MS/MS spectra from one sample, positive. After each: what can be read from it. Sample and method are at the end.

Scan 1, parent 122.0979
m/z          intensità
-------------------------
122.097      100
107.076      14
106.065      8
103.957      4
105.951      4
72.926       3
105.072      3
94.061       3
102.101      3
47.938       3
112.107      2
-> Tentative composition C8H12N+. Observed at 8.4 min.

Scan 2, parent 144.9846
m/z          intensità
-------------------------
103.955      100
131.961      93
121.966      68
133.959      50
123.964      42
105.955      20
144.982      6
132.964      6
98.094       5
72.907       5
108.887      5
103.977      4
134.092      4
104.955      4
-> Likely inorganic or metal-containing ion. Observed at 11.9 min.

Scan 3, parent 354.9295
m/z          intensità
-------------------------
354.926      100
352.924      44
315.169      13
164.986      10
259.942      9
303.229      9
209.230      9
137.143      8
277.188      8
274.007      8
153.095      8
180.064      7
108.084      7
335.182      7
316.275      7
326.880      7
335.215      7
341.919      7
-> Likely inorganic or metal-containing ion. A better scan would help confirm this. Observed at 2.9 min.

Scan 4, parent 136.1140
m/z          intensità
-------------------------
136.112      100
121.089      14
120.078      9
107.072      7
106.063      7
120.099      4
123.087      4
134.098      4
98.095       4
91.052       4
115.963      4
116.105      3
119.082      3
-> Tentative composition C9H14N+. Observed at 8.7 min.

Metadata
Sample origin: Cyanobacteria
MS platform: maXis
Preparation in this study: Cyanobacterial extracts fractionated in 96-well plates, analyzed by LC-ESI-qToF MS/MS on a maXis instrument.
This injection: method: LC-ESI-qToF MS/MS, maXis
Data set: Cyanobacteria
